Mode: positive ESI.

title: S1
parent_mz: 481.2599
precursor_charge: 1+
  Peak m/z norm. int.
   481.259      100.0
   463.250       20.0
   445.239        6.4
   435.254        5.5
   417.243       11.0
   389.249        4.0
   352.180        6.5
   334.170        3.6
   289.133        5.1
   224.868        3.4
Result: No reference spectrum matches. Formula: undetermined. Mass differences fit H2O to 463.250, 2 H2O to 445.239. Retention 130 s.

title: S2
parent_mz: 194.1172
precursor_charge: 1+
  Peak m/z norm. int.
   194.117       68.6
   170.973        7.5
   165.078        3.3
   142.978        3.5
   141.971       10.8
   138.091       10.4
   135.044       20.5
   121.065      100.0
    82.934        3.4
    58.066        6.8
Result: Ion C11H16NO2+, likely [M+H]+ of C11H15NO2; structure open. Retention 131 s.
Annotated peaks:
58.066 = C3H8N+
121.065 = C8H9O+ (C3H7NO lost)
135.044 = C8H7O2+ (C3H9N lost)
138.091 = C8H12NO+ (C3H4O lost)
194.117 = precursor

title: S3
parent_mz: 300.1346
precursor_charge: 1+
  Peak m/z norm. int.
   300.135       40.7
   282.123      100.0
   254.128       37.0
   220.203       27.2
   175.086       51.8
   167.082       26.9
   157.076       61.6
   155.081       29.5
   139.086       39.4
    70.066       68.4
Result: Tentatively O=C1C2CC3(O)c4ccccc4NC3N2C(=O)C2CCCN12 or a related isomer (C16H17N3O3, [M+H]+). Class: Indoles and derivatives. Retention 132 s.
Annotated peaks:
70.066 = C4H8N+
139.086 = C7H11N2O+
155.081 = C7H11N2O2+
157.076 = C10H9N2+
167.082 = C8H11N2O2+
175.086 = C10H11N2O+
254.128 = C15H16N3O+ (CH2O2 lost)
282.123 = C16H16N3O2+ (H2O lost)
300.135 = precursor
Ranked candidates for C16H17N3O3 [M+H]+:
O=C1C2CC3(O)c4ccccc4NC3N2C(=O)C2CCCN12 53%
not listed 47%

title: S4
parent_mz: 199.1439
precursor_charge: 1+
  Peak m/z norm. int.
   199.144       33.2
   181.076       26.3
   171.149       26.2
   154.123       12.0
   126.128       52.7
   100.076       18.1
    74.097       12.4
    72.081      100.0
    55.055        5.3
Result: Tentatively 3,6-Diisopropylpiperazine-2,5-dione, CC(C)C1NC(=O)C(C(C)C)NC1=O or a related isomer (C10H18N2O2, [M+H]+). Class: Carboxylic acids and derivatives. Retention 132 s.
Annotated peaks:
55.055 = C4H7+
72.081 = C4H10N+
74.097 = C4H12N+
100.076 = C5H10NO+ (C5H9NO lost)
126.128 = C8H16N+ (C2H3NO2 lost)
154.123 = C9H16NO+ (CH3NO lost)
171.149 = C9H19N2O+ (CO lost)
199.144 = precursor
Ranked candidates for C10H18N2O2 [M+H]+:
3,6-Diisopropylpiperazine-2,5-dione, CC(C)C1NC(=O)C(C(C)C)NC1=O 51%
not listed 49%

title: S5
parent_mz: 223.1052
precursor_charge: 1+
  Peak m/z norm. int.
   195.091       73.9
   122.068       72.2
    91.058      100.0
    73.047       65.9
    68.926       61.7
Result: Best ion formula, uncertain: C9H16N2NaO3+. Another ion of the same compound would help confirm this. Much of the strong signal is not assigned to this ion. Retention 134 s.

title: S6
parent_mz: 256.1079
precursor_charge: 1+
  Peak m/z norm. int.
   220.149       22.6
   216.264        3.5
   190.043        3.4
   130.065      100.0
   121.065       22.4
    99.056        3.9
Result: Best ion formula, uncertain: C14H14N3O2+. Retention 134 s.
Annotated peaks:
121.065 = C8H9O+
130.065 = C9H8N+

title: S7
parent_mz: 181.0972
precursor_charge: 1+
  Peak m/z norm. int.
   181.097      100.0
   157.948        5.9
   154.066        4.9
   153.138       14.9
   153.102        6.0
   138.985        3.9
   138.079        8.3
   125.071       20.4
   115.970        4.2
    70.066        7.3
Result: Best ion formula, uncertain: C9H13N2O2+. This scan alone may not settle the call. Retention 136 s.
Annotated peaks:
70.066 = C4H8N+
125.071 = C6H9N2O+ (C3H4O lost)
138.079 = C7H10N2O+•
153.102 = C8H13N2O+ (CO lost)
181.097 = precursor

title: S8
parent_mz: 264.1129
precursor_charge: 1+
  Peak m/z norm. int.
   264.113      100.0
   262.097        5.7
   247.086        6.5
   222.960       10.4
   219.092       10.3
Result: Best ion formula, uncertain: C16H14N3O+. Retention 136 s.
Annotated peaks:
219.092 = C15H11N2+ (CH3NO lost)
247.086 = C16H11N2O+ (NH3 lost)
264.113 = precursor

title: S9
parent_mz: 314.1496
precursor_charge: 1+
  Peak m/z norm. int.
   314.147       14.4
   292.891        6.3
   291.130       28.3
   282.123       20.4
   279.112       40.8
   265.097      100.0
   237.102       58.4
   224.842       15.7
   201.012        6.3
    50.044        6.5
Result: Best ion formula, uncertain: C17H20N3O3+. Retention 137 s.
Annotated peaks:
237.102 = C15H13N2O+ (C2H7NO2 lost)
265.097 = C16H13N2O2+ (CH7NO lost)
279.112 = C17H15N2O2+ (H2O + NH3 lost)
314.147 = precursor

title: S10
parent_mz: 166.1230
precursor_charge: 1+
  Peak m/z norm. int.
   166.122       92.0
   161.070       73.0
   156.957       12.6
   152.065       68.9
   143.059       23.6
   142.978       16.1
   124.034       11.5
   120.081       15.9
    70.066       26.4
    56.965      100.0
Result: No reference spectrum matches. Formula: undetermined. Mass differences fit C2H6O to 120.081. Fragments with one fitting formula: 120.081 C8H10N+, 70.066 C4H8N+. Possible markers: 120.081 (phenylalanine immonium), 70.066 (proline immonium). Retention 137 s.

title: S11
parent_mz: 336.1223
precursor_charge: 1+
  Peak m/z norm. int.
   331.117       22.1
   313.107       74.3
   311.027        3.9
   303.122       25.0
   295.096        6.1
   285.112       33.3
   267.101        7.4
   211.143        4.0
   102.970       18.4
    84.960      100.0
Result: Reads as calcium adduct ion (CaC14H22N3O4+). Retention 139 s.

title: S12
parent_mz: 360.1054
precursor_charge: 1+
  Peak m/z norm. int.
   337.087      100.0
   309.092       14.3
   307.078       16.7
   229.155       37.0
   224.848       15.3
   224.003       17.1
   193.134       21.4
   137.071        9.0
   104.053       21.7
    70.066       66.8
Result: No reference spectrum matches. Formula: undetermined. Fragments with one fitting formula: 137.071 C7H9N2O+, 70.066 C4H8N+. Possible markers: 70.066 (proline immonium). Retention 139 s.

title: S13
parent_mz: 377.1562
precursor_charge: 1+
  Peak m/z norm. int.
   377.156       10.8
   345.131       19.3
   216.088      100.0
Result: Likely COC(=O)NC(CCc1c(C)nc2n(C)c3nc[nH]c3c(=O)n12)C(=O)OC (C16H20N6O5, [M+H]+). Retention 140 s.
Annotated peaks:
216.088 = C10H10N5O+ (piece *Cc1c(C)nc2n(C)c3nc[nH]c3c(=O)n12)
345.131 = C15H17N6O4+ (CH4O lost)
377.156 = precursor
Ranked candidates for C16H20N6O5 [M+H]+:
COC(=O)NC(CCc1c(C)nc2n(C)c3nc[nH]c3c(=O)n12)C(=O)OC 74%
not listed 26%

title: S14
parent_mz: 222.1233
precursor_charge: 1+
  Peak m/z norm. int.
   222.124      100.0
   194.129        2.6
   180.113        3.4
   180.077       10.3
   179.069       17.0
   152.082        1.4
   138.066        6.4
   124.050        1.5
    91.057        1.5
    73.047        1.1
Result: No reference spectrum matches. Formula candidates: C11H16N3O2+ 0.72. If C11H16N3O2+: peaks explained: 194.129 C10H16N3O+, 180.113 C9H14N3O+, 180.077 C8H10N3O2+, 152.082 C7H10N3O+, 138.066 C6H8N3O+, 124.050 C5H6N3O+. Mass differences fit CO to 194.129, C2H2O to 180.113, C3H6 to 180.077. Retention 141 s.

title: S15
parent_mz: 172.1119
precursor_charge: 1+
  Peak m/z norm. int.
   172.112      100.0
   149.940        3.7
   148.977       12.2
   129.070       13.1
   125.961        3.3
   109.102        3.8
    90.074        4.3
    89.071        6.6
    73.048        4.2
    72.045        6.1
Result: Best ion formula, uncertain: C12H14N+. Retention 142 s.

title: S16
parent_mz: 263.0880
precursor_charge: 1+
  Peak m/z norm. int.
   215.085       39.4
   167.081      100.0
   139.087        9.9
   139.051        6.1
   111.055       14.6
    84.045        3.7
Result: Tentatively 3,6-bis(2-methylsulfanylethyl)piperazine-2,5-dione, CSCCC1NC(=O)C(CCSC)NC1=O or a related isomer (C10H18N2O2S2, [M+H]+). Class: Carboxylic acids and derivatives. Retention 144 s.
Annotated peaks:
111.055 = C5H7N2O+
139.051 = C6H7N2O2+
139.087 = C7H11N2O+
167.081 = C8H11N2O2+ (C2H8S2 lost)
215.085 = C9H15N2O2S+ (CH4S lost)
Ranked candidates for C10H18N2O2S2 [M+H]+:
3,6-bis(2-methylsulfanylethyl)piperazine-2,5-dione, CSCCC1NC(=O)C(CCSC)NC1=O 68%
not listed 32%

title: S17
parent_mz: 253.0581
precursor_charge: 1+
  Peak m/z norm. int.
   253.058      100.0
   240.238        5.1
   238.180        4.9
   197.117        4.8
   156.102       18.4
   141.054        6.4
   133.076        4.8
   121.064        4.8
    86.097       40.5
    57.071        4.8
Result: The ion is C12H10N2NaO3+. Another ion of the same compound would help confirm this. Retention 145 s.

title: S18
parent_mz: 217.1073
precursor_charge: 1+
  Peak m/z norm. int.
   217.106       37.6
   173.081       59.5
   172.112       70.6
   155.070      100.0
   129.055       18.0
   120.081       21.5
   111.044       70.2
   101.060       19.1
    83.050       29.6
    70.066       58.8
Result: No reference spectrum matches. Formula: undetermined. Fragments with one fitting formula: 173.081 C8H13O4+, 155.070 C8H11O3+, 129.055 C6H9O3+, 120.081 C8H10N+, 111.044 C6H7O2+, 101.060 C5H9O2+, 83.050 C5H7O+. Possible markers: 120.081 (phenylalanine immonium). Retention 146 s.

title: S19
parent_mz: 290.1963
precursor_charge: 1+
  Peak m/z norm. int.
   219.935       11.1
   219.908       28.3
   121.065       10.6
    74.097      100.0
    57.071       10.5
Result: The ion is C14H28NO5+. This scan alone may not settle the call. Retention 147 s.
Annotated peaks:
57.071 = C4H9+
74.097 = C4H12N+
121.065 = C8H9O+

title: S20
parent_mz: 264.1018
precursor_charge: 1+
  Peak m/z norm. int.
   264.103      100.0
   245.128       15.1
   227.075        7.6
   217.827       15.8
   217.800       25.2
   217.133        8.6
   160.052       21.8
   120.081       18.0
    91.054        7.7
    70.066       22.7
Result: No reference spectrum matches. Formula: undetermined. Fragments with one fitting formula: 120.081 C8H10N+, 91.054 C7H7+. Possible markers: 120.081 (phenylalanine immonium), 91.054 (benzyl or tropylium). Retention 148 s.

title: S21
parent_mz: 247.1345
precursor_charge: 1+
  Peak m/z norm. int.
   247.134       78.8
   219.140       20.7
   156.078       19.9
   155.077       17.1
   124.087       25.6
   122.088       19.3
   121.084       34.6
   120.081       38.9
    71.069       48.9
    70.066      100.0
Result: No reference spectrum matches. Formula: undetermined. Mass differences fit CO to 219.140. Fragments with one fitting formula: 124.087 C6H10N3+, 70.066 C4H8N+. Possible markers: 70.066 (proline immonium). Retention 148 s.

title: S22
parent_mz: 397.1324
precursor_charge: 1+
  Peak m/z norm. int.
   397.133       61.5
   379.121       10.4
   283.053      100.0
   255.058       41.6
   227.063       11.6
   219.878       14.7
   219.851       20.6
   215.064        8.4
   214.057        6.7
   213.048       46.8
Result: Ion C20H21N4O3S+, likely [M+H]+ of C20H20N4O3S; structure open. Retention 150 s.
Annotated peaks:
213.048 = C12H9N2S+
215.064 = C12H11N2S+
227.063 = C13H11N2S+
255.058 = C14H11N2OS+
283.053 = C15H11N2O2S+
397.133 = precursor

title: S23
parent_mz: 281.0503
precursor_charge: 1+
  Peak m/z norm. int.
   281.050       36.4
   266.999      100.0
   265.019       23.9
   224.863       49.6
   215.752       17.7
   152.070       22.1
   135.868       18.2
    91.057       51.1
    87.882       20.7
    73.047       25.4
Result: Reads as siloxane background ion. Retention 150 s.

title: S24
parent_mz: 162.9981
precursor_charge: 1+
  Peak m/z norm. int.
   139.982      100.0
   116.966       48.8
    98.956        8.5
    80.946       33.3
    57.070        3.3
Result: Reads as inorganic or metal-containing ion. Retention 151 s.

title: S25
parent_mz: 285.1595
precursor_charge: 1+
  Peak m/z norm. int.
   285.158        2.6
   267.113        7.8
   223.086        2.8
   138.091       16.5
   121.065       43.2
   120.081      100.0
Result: Tentatively 2-amino-N-[2-(4-hydroxyphenyl)ethyl]-3-phenylpropanamide, NC(Cc1ccccc1)C(=O)NCCc1ccc(O)cc1 (C17H20N2O2, [M+H]+). Class: Carboxylic acids and derivatives. Retention 152 s.
Annotated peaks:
120.081 = C8H10N+
121.065 = C8H9O+
138.091 = C8H12NO+
285.158 = precursor
Ranked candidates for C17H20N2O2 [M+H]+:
2-amino-N-[2-(4-hydroxyphenyl)ethyl]-3-phenylpropanamide, NC(Cc1ccccc1)C(=O)NCCc1ccc(O)cc1 63%
not listed 37%

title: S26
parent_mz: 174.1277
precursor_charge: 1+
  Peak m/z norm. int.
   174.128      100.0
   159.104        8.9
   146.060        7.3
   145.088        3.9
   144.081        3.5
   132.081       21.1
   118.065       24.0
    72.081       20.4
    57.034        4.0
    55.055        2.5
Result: Likely 2,2,4-Trimethyl-1,2-dihydroquinoline, CC1=CC(C)(C)Nc2ccccc21 (C12H15N, [M+H]+). Retention 152 s.
Annotated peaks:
55.055 = C4H7+
72.081 = C4H10N+
118.065 = C8H8N+ (C4H8 lost)
132.081 = C9H10N+ (C3H6 lost)
144.081 = C10H10N+ (C2H6 lost)
145.088 = C10H11N+•
159.104 = C11H13N+•
174.128 = precursor
Ranked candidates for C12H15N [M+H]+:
2,2,4-Trimethyl-1,2-dihydroquinoline, CC1=CC(C)(C)Nc2ccccc21 73%
not listed 27%

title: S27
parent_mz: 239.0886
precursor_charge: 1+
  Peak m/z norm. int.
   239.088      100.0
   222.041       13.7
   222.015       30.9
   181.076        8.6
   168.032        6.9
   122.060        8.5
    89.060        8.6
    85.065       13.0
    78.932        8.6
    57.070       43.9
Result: The ion is C10H16NaO5+. Another ion of the same compound would help confirm this. Retention 153 s.

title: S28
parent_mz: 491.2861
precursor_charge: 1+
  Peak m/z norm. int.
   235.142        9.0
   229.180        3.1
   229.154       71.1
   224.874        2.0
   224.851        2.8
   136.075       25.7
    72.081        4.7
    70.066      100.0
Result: Best ion formula, uncertain: C25H39N4O6+. Retention 153 s.
Annotated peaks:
70.066 = C4H8N+
72.081 = C4H10N+
136.075 = C8H10NO+
229.154 = C11H21N2O3+

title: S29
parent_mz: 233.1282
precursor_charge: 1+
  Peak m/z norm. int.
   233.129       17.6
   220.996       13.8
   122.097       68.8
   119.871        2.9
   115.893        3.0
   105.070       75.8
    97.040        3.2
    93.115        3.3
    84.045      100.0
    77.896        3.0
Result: Likely 5-oxo-N-(2-phenylethyl)pyrrolidine-2-carboxamide, O=C1CCC(C(=O)NCCc2ccccc2)N1 (C13H16N2O2, [M+H]+). Class: Carboxylic acids and derivatives. Retention 153 s.
Annotated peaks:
84.045 = C4H6NO+ (piece *C1CCC(=O)N1)
105.070 = C8H9+ (piece *CCc1ccccc1)
122.097 = C8H12N+ (piece *NCCc1ccccc1)
233.129 = precursor
Ranked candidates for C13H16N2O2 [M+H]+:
5-oxo-N-(2-phenylethyl)pyrrolidine-2-carboxamide, O=C1CCC(C(=O)NCCc2ccccc2)N1 75%
not listed 25%

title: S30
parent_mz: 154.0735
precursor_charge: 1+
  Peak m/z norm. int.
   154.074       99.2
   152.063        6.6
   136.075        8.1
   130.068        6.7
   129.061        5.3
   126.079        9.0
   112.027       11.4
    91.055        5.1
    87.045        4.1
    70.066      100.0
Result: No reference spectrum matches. Formula: undetermined. Mass differences fit C3H6 to 112.027. Retention 154 s.

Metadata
Species: Bacillus subtilis
MS platform: Q Exactive HF
Preparation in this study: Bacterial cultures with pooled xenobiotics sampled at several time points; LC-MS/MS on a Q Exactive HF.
Method: Q Exactive HF
Time: time point 2
Dataset: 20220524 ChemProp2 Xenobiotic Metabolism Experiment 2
